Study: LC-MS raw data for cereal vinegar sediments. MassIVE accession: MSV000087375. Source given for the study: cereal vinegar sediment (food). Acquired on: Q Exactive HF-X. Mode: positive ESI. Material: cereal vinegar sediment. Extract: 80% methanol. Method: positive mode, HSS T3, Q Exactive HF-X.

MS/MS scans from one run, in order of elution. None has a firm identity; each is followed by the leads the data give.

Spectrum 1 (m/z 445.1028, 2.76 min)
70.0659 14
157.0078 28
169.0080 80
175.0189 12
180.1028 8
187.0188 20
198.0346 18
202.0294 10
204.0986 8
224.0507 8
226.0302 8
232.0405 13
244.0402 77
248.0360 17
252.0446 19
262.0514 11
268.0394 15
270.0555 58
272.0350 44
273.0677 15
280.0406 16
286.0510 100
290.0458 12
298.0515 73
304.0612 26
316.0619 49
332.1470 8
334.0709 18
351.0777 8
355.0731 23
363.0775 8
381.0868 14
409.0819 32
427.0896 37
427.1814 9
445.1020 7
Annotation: Precursor loses C5H7NO3 to 316.0619. Fragments with one fitting formula: 70.0659 C4H8N+. No formula scored well. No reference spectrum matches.

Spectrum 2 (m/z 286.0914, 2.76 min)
70.0659 5 C4H8N+
81.0342 4 C5H5O+
84.0451 6 C4H6NO+
84.0814 2 C5H10N+
97.0290 6 C5H5O2+
124.0402 4 C6H6NO2+
124.0763 3 C7H10NO+
126.0551 3 C6H8NO2+
126.0666 3
126.0920 4 C7H12NO+
130.0505 10 C5H8NO3+
142.0501 3 C6H8NO3+
157.0081 18
175.0187 13
190.0504 8 C10H8NO3+
198.0341 3
198.0764 2 C9H12NO4+
202.0505 4 C11H8NO3+
204.0658 3 C11H10NO3+
208.0604 5 C10H10NO4+
209.0925 2
220.0606 4 C11H10NO4+
222.0753 4
226.0717 3 C10H12NO5+
226.1186 3
232.0617 7 C12H10NO4+
238.0712 3 C11H12NO5+
240.0461 4
240.0880 15 C11H14NO5+
241.1187 3
244.0399 7
250.0710 10
268.0820 22 C12H14NO6+
268.1190 12
269.1146 3
286.0927 100 precursor
Annotation: Best ion formula, uncertain: C12H16NO7+. Confidence 0.56.

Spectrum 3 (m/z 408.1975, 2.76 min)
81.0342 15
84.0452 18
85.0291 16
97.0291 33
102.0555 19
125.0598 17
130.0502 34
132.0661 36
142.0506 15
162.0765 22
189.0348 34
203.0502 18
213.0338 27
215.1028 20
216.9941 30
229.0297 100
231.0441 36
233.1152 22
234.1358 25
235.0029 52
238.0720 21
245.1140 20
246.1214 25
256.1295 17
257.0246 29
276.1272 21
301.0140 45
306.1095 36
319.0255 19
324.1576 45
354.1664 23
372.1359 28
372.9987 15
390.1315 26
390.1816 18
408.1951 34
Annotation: Fragments with one fitting formula: 162.0765 C6H12NO4+, 142.0506 C6H8NO3+, 132.0661 C5H10NO3+, 130.0502 C5H8NO3+, 125.0598 C7H9O2+, 102.0555 C4H8NO2+, 97.0291 C5H5O2+, 85.0291 C4H5O2+, 84.0452 C4H6NO+, 81.0342 C5H5O+. No formula scored well. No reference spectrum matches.

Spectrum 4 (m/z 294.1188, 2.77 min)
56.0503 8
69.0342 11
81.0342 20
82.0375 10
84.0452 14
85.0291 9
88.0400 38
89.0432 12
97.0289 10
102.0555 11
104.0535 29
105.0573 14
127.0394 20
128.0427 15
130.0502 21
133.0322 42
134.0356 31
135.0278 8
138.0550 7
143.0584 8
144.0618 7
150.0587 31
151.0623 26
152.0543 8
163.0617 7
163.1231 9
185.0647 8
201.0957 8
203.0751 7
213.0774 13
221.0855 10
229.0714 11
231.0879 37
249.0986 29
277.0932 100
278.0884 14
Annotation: Precursor loses NH3 to 277.0932, CH3NO to 249.0986. Formula candidates: C12H24NO3S2+ 0.74. Top candidate: [M+H]+ of C12H23NO3S2. Assuming C12H24NO3S2+: main product ions: 278.0884 C11H20NO3S2+, 277.0932 C12H21O3S2+, 249.0986 C11H21O2S2+, 231.0879 C11H19OS2+, 213.0774 C11H17S2+, 203.0751 C9H15O3S+, 201.0957 C10H17O2S+, 185.0647 C9H13O2S+, 163.0617 C7H15S2+, 152.0543 C8H10NS+, 151.0623 C6H15S2+, 150.0587 C5H12NO2S+, 138.0550 C7H8NO2+, 135.0278 C8H7S+, 133.0322 C5H9O2S+, 130.0502 C5H8NO3+, 127.0394 C6H7O3+, 104.0535 C4H10NS+, 102.0555 C4H8NO2+, 97.0289 C5H5O2+, 88.0400 C3H6NO2+, 85.0291 C4H5O2+, 84.0452 C4H6NO+, 81.0342 C5H5O+, 69.0342 C4H5O+, 56.0503 C3H6N+. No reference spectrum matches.

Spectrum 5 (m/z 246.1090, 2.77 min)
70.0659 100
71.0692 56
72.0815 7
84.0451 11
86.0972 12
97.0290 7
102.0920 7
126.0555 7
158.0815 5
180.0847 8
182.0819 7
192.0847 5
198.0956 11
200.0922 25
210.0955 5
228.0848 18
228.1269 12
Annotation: Fragments with one fitting formula: 126.0555 C6H8NO2+, 102.0920 C5H12NO+, 97.0290 C5H5O2+, 86.0972 C5H12N+, 84.0451 C4H6NO+, 72.0815 C4H10N+, 70.0659 C4H8N+. No formula scored well. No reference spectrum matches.

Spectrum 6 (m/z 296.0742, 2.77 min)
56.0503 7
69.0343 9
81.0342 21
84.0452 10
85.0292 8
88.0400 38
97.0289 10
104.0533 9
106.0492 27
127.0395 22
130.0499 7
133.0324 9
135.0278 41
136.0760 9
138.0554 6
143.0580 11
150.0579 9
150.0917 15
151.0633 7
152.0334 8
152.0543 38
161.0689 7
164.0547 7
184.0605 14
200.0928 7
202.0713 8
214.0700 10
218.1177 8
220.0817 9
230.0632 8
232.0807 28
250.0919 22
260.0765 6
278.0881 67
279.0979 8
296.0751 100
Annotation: Best ion formula, uncertain: C11H15NNaO7+. This ion alone may not settle the call.

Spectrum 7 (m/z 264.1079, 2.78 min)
69.0340 9 C4H5O+
70.0661 15 C4H8N+
72.0817 14 C4H10N+
73.0292 8 C3H5O2+
84.0451 24 C4H6NO+
84.0815 20 C5H10N+
85.0291 13 C4H5O2+
88.0764 15 C4H10NO+
96.0449 7 C5H6NO+
97.0291 47 C5H5O2+
102.0554 11 C4H8NO2+
102.0920 36 C5H12NO+
113.0349 9
114.0554 10 C5H8NO2+
114.0919 13 C6H12NO+
118.0862 7 C5H12NO2+
126.0553 10 C6H8NO2+
127.0391 9 C6H7O3+
130.0504 19 C5H8NO3+
130.0866 25 C6H12NO2+
132.0660 7 C5H10NO3+
140.0707 10 C7H10NO2+
144.0660 9 C6H10NO3+
158.0817 54 C7H12NO3+
168.0654 8 C8H10NO3+
169.0977 35
180.1024 18
200.0740 7
204.0870 11 C8H14NO5+
216.1238 9
218.1025 74 C9H16NO5+
218.1287 22
228.1238 100
246.0974 10 C10H16NO6+
246.1321 56
264.1078 15 precursor
Annotation: Likely formula C10H17NO7 ([M+H]+, ion C10H18NO7+). Confidence 0.85.

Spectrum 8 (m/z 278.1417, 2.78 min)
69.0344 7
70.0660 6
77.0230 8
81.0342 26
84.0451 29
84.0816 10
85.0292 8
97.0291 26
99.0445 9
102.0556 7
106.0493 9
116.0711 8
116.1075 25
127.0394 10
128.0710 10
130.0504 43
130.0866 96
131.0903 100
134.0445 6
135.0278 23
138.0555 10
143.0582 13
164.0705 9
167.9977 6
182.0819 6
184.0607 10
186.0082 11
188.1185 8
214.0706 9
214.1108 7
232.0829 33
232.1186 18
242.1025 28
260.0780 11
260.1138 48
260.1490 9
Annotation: Fragments with one fitting formula: 130.0866 C6H12NO2+, 130.0504 C5H8NO3+, 128.0710 C6H10NO2+, 116.1075 C6H14NO+, 116.0711 C5H10NO2+, 102.0556 C4H8NO2+, 99.0445 C5H7O2+, 85.0292 C4H5O2+, 84.0816 C5H10N+, 84.0451 C4H6NO+. No formula scored well. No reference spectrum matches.

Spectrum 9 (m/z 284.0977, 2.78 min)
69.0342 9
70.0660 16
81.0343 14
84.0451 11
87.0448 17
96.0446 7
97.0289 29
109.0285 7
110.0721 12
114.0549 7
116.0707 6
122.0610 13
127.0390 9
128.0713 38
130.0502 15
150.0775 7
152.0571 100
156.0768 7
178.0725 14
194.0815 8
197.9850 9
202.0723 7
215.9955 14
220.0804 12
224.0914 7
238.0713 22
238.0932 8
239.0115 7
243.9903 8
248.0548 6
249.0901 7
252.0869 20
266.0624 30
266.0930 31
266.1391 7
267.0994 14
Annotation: Precursor loses C5H8O4 to 152.0571. Fragments with one fitting formula: 130.0502 C5H8NO3+, 128.0713 C6H10NO2+, 122.0610 C7H8NO+, 116.0707 C5H10NO2+, 114.0549 C5H8NO2+, 87.0448 C4H7O2+, 84.0451 C4H6NO+, 81.0343 C5H5O+, 69.0342 C4H5O+. No formula scored well. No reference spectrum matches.

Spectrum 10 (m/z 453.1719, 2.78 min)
84.0450 6 C4H6NO+
97.0289 9 C5H5O2+
109.0279 5
110.0719 55 C5H8N3+
111.0443 18 C6H7O2+
112.0474 7
127.0392 5 C6H7O3+
130.0501 8 C5H8NO3+
143.0012 4
156.0773 100 C6H10N3O2+
158.9966 7
162.0749 4
173.0125 6
186.9928 6
195.0897 5
199.0286 7
201.0070 7
205.0022 11
213.0991 22 C8H13N4O3+
223.0132 4
229.0015 5
230.9820 10
248.9924 24
257.1097 4 C6H17N4O7+
267.0033 13
279.1092 5
290.1347 12 C9H18N6O5+•
291.0015 17
291.1385 24
305.0190 9
333.0144 18
351.1571 6
369.1525 7 C14H21N6O6+
399.1780 6
407.1672 15
435.1763 10
Annotation: Likely formula C18H24N6O8 ([M+H]+, ion C18H25N6O8+). This scan alone may not settle the call. Confidence 0.75.
Possible structures for C18H24N6O8 [M+H]+ (probability): O=C(O)CCC(NC(=O)C1CCC(=O)N1)C(=O)NC(Cc1cnc[nH]1)C(=O)NCC(=O)O (in silico): 0.12 | something else: 0.88

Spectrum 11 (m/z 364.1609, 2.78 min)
70.0659 28 C4H8N+
72.0815 10 C4H10N+
73.0292 8 C3H5O2+
84.0448 5 C4H6NO+
97.0291 7 C5H5O2+
99.0444 4 C5H7O2+
116.0709 13 C5H10NO2+
128.0709 7 C6H10NO2+
130.0504 10 C5H8NO3+
144.1025 10 C7H14NO2+
146.0814 9 C6H12NO3+
150.0915 6 C9H12NO+
162.0345 6
166.0539 15
171.1132 12
182.1180 4 C10H16NO2+
196.0974 8 C10H14NO3+
198.0768 12 C9H12NO4+
199.1076 12
200.0931 9 C9H14NO4+
202.0716 11 C8H12NO5+
214.1081 9 C10H16NO4+
217.1234 7 C14H17O2+
232.0827 5 C9H14NO6+
232.1188 42 C10H18NO5+
244.0820 19 C10H14NO6+
258.0971 8
267.1021 19
274.0505 5
286.0923 6
298.1506 14 C11H24NO8+
300.1445 35 C14H22NO6+
310.1294 4 C15H20NO6+
328.1397 60 C15H22NO7+
346.1504 58 C15H24NO8+
364.1630 100 precursor
Annotation: Best ion formula, uncertain: C15H26NO9+. Confidence 0.72.

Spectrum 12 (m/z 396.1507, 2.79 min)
84.0451 5 C4H6NO+
110.0718 49 C5H8N3+
156.0771 100 C6H10N3O2+
267.1092 6 C11H15N4O4+
312.1283 4
350.1453 4
378.1348 4
396.1521 28 precursor
Annotation: Tentatively NC(CCC(=O)O)C(=O)NC(CCC(=O)O)C(=O)NC(Cc1cnc[nH]1)C(=O)O or a related isomer (C16H23N5O8, [M+H-H2O]+). Confidence 0.52.
Possible structures (probability): NC(CCC(=O)O)C(=O)NC(CCC(=O)O)C(=O)NC(Cc1cnc[nH]1)C(=O)O as [M+H-H2O]+: 0.30 | O=C(O)CCC(NC(=O)C1CCC(=O)N1)C(=O)NC(Cc1cnc[nH]1)C(=O)O as [M+H]+ (in silico): 0.09 | something else: 0.61

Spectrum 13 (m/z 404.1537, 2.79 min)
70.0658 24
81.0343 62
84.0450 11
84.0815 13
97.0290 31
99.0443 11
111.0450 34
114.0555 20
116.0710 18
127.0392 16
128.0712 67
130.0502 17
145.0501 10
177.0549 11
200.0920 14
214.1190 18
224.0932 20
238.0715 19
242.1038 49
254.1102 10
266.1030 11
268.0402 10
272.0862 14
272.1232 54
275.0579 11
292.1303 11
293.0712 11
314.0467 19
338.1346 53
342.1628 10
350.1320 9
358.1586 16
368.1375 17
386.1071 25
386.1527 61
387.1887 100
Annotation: Fragments with one fitting formula: 145.0501 C6H9O4+, 130.0502 C5H8NO3+, 128.0712 C6H10NO2+, 127.0392 C6H7O3+, 116.0710 C5H10NO2+, 114.0555 C5H8NO2+, 111.0450 C6H7O2+, 99.0443 C5H7O2+, 97.0290 C5H5O2+, 84.0815 C5H10N+, 84.0450 C4H6NO+, 81.0343 C5H5O+, 70.0658 C4H8N+. No formula scored well. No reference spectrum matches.

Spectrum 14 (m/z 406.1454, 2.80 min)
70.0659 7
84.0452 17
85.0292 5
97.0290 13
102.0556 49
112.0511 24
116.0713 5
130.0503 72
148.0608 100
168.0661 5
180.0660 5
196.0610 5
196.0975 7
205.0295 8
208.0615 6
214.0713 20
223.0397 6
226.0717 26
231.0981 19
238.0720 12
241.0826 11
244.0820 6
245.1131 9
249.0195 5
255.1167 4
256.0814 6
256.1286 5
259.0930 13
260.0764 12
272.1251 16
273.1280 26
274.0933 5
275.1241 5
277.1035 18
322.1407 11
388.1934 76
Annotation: Precursor loses C5H7NO3 to 277.1035. Fragments with one fitting formula: 168.0661 C8H10NO3+, 148.0608 C5H10NO4+, 130.0503 C5H8NO3+, 116.0713 C5H10NO2+, 112.0511 C4H6N3O+, 102.0556 C4H8NO2+, 97.0290 C5H5O2+, 85.0292 C4H5O2+, 84.0452 C4H6NO+, 70.0659 C4H8N+. No formula scored well. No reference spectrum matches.

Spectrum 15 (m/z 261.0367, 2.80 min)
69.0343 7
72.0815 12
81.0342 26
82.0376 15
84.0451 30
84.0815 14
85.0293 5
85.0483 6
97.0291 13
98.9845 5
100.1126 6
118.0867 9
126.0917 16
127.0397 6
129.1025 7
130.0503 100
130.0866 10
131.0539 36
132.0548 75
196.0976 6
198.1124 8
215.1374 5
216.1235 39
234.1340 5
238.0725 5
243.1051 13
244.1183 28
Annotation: Fragments with one fitting formula: 130.0503 C5H8NO3+, 127.0397 C6H7O3+, 97.0291 C5H5O2+, 81.0342 C5H5O+, 69.0343 C4H5O+. No formula scored well. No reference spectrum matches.

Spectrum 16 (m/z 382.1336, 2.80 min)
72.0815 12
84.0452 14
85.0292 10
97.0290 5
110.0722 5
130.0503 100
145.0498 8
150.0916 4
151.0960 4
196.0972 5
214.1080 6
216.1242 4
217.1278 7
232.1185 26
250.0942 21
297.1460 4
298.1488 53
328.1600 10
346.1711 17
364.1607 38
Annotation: Fragments with one fitting formula: 130.0503 C5H8NO3+, 85.0292 C4H5O2+, 84.0452 C4H6NO+, 72.0815 C4H10N+. No formula scored well. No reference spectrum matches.
